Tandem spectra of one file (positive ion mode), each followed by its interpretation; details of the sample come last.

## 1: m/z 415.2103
m=119.0861;h=10000 "C9H11+"
m=107.0849;h=2625 "C8H11+"
m=135.0800;h=2434 "C9H11O+"
m=120.0863;h=1793
m=147.1170;h=1793 "C11H15+"
m=213.1656;h=1550
m=201.1668;h=1466
m=109.1015;h=1434 "C8H13+"
m=413.3072;h=1396
m=397.3105;h=1190
m=184.0746;h=1154
m=145.0997;h=1058 "C11H13+"
m=105.0735;h=920
m=161.1331;h=900 "C12H17+"
m=135.1180;h=793
m=215.1879;h=773
m=173.1308;h=746 "C13H17+"
m=227.1741;h=730
-> Ion formula probably C24H31O6+. Elutes at 326 s.

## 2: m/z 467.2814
m=413.3029;h=10000
m=253.1958;h=9668
m=215.1792;h=8813 "C16H23+"
m=429.2999;h=8350
m=351.3066;h=7876 "C23H43S+ (C3O5 lost)"
m=414.2979;h=7217
m=201.1636;h=7056 "C15H21+"
m=173.1339;h=6182 "C10H21S+"
m=147.1142;h=6162
m=395.2919;h=6162
m=159.1142;h=6016
m=161.1292;h=5703
m=369.3114;h=5571 "C26H41O+ (H2O4S lost)"
m=213.1647;h=5396
m=145.0997;h=5361 "C11H13+"
m=171.1189;h=4863 "C10H19S+"
m=185.1351;h=4822 "C11H21S+"
m=121.1027;h=4585
-> The ion is C26H43O5S+. A better scan would help confirm this. Elutes at 308 s.

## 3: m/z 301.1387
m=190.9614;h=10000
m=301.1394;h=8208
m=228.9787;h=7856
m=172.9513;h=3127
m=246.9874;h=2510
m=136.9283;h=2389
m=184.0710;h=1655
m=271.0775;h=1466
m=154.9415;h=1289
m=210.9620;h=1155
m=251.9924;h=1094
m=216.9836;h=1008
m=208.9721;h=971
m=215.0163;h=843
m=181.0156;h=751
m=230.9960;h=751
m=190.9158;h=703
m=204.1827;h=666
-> Ion formula probably C16H22NaO4+. Another ion of the same compound would help confirm this. Some main peaks are unassigned, so the spectrum may be mixed. Elutes at 382 s.

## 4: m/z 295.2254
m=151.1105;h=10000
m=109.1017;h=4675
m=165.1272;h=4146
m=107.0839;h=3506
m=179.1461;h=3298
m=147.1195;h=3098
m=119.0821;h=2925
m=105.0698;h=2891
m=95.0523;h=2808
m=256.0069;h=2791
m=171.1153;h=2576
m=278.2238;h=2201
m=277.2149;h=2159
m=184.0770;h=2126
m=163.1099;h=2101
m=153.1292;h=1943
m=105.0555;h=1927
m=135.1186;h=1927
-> The ion is C18H31O3+. Some main peaks are unassigned, so the spectrum may be mixed. Elutes at 376 s.

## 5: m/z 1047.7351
m=184.0718;h=10000 "C5H15NO4P+"
m=524.3662;h=4177
m=546.3529;h=1562
m=525.3691;h=1062
m=522.3484;h=1061
m=104.1055;h=844 "C5H14NO+"
m=185.0778;h=637
m=487.2761;h=630
m=547.3481;h=439
m=1047.7316;h=411 "C52H109N2O14P2+ precursor"
-> Ion formula probably C52H109N2O14P2+. Likely class: Glycerophospholipids. Elutes at 381 s.

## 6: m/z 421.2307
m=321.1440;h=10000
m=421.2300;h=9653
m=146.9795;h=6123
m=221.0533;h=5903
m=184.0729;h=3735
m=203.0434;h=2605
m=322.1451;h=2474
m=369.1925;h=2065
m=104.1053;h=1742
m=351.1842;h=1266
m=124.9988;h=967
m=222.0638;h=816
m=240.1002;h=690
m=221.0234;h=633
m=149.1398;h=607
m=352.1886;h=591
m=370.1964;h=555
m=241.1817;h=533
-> By mass alone: 149.1398 C5H17N4O+, 104.1053 C5H14NO+. Possible markers: 104.1053 (choline). Ranked ion formulas (unconfirmed): C22H33N2O6+ 0.15. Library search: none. Elutes at 374 s.

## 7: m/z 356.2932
m=201.1617;h=10000 "C15H21+ (C9H17NO lost)"
m=177.1272;h=8188 "C12H17O+ (C12H21N lost)"
m=161.1325;h=7202 "C12H17+ (C12H21NO lost)"
m=159.1165;h=6304 "C12H15+ (C12H23NO lost)"
m=175.1480;h=6123 "C13H19+ (C11H19NO lost)"
m=215.1771;h=5957 "C16H23+ (C8H15NO lost)"
m=149.1318;h=5747 "C11H17+"
m=339.2673;h=5034 "C24H35O+ (NH3 lost)"
m=187.1478;h=5015 "C14H19+ (C10H19NO lost)"
m=133.0984;h=4971
m=356.2924;h=4373 "C24H38NO+ precursor"
m=121.1005;h=4270 "C9H13+"
m=119.0855;h=4250 "C9H11+"
m=145.1010;h=4211 "C11H13+"
m=189.1256;h=4155 "C13H17O+ (C11H21N lost)"
m=147.1147;h=4038 "C11H15+"
m=321.2627;h=3987
m=135.1157;h=3923 "C10H15+"
-> Ion formula probably C24H38NO+. Elutes at 306 s.
Ranked candidates for C24H41NO3 [M+H-2H2O]+: CC(CCC(N)=O)C1CCC2C3C(O)CC4CC(O)CCC4(C)C3CCC12C: 0.23; CC(CCC(N)=O)C1CCC2C3CC(O)C4CC(O)CCC4(C)C3CCC12C (in silico): 0.07; something else: 0.70

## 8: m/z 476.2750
m=335.2528;h=10000
m=184.0718;h=9492 "C5H15NO4P+"
m=304.2612;h=2988 "C20H34NO+ (C3H9O6P lost)"
m=336.2601;h=2173
m=107.0844;h=1556 "C8H11+"
m=104.1068;h=1527 "C5H14NO+"
m=147.1194;h=1022
m=121.0999;h=981 "C9H13+"
m=109.1025;h=866
m=261.2209;h=779 "C18H29O+"
m=173.0211;h=754
m=124.9993;h=716 "C2H6O4P+"
m=98.9893;h=681
m=161.1347;h=636
m=304.2152;h=632
m=215.1840;h=610
m=159.1179;h=607
m=149.1392;h=598
-> The ion is C23H43NO7P+. Likely class: Glycerophospholipids. Elutes at 329 s.

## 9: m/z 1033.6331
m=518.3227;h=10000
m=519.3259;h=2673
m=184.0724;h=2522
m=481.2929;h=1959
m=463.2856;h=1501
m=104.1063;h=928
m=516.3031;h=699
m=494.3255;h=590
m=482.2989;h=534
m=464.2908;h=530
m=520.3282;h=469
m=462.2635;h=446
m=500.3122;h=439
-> Ion formula probably C54H97O14S2+. A better scan would help confirm this. Elutes at 330 s.

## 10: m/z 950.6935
m=484.3602;h=10000
m=431.3137;h=7998 "C27H43O4+"
m=413.3030;h=6646 "C27H41O3+"
m=489.3168;h=4089
m=485.3643;h=2844
m=432.3174;h=2455
m=414.3066;h=2054
m=487.3025;h=589
m=486.3123;h=533 "C36H40N+"
m=486.3671;h=497
m=449.3252;h=493 "C27H45O5+"
-> [2M+NH4]+ of C27H46O6; probably CC(CCCC(CO)C(=O)O)C1CCC2C3C(O)CC4CC(O)CCC4(C)C3CC(O)C12C or a near isomer. Likely class: Steroids and steroid derivatives. Another ion of the same compound would help confirm this. Elutes at 313 s.

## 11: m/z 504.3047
m=341.3068;h=10000 "C21H41O3+ (C2H7NNaO4P lost)"
m=184.0710;h=4685
m=120.9649;h=3203
m=164.0077;h=2595 "C2H8NNaO4P+"
m=461.2537;h=2515
m=445.2286;h=1263 "C20H39NaO7P+ (C3H9N lost)"
m=342.3019;h=1223 "C20H40NO3+ (C3H8NaO4P lost)"
m=343.3186;h=1161 "C21H43O3+ (C2H5NNaO4P lost)"
m=195.0099;h=1059
m=240.1005;h=1045
m=135.1238;h=1038
m=339.2959;h=1025
m=462.2589;h=1017
m=504.2991;h=867 "C23H48NNaO7P+ precursor"
m=459.2374;h=854
m=463.2574;h=806
m=285.2827;h=799
m=363.2689;h=779
-> Ion formula probably C23H48NNaO7P+. Likely class: Glycerophospholipids. Elutes at 378 s.

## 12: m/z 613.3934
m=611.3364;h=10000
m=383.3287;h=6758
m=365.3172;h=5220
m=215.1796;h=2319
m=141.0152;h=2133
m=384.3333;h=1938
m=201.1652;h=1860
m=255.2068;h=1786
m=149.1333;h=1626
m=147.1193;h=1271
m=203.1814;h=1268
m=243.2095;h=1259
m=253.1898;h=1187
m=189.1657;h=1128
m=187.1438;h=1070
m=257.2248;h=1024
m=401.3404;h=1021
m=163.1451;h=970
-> The ion is C33H57O10+. A better scan would help confirm this. Some main peaks are unassigned, so the spectrum may be mixed. Elutes at 305 s.

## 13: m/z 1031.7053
m=522.3538;h=10000
m=510.3540;h=9492
m=184.0727;h=4250
m=523.3584;h=2881
m=511.3578;h=2666
m=104.1065;h=2040 "C5H14NO+"
m=1031.7072;h=1908 "C49H106N2NaO14P2+ precursor"
m=524.3641;h=666
m=504.3450;h=530
m=492.3442;h=493
m=512.3609;h=479
-> Ion formula probably C49H106N2NaO14P2+. Another ion of the same compound would help confirm this. Elutes at 366 s.

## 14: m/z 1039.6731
m=184.0734;h=10000
m=520.3372;h=3306
m=104.1068;h=1517 "C5H14NO+"
m=494.3235;h=1464
m=542.3168;h=1376
m=544.3373;h=1060
m=516.2949;h=1028
m=483.2485;h=755
m=185.0742;h=737
m=521.3397;h=704
m=517.2944;h=468
m=518.3227;h=450
m=543.3217;h=447
-> Ion formula probably C52H101N2O14P2+. Likely class: Glycerophospholipids. Elutes at 342 s.

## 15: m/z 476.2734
m=433.2305;h=10000 "C19H39NaO7P+ (C2H5N lost)"
m=313.2723;h=8130 "C19H37O3+ (C2H7NNaO4P lost)"
m=194.9980;h=3269
m=434.2363;h=2036
m=314.2711;h=1508
m=415.2037;h=1191
m=416.2155;h=861 "C18H36NNaO6P+ (C3H8O lost)"
m=184.0643;h=825
m=435.2338;h=779
m=120.9674;h=769 "C2H2O4P+"
m=353.2481;h=769
m=419.2662;h=743
m=353.2710;h=708
m=313.2142;h=693
m=337.2736;h=657
m=145.9972;h=637 "C2H6NNaO3P+"
m=415.2334;h=616
m=433.0730;h=540
-> Tentatively the lipid LPE 16:0 (C21H44NO7P, [M+Na]+). Elutes at 353 s.

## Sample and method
Source given for the study: animalia
Mass spectrometer: maXis
Preparation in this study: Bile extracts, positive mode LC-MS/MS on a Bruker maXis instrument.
Method: positive mode LC-MS/MS, maXis
Material: bile
Dataset: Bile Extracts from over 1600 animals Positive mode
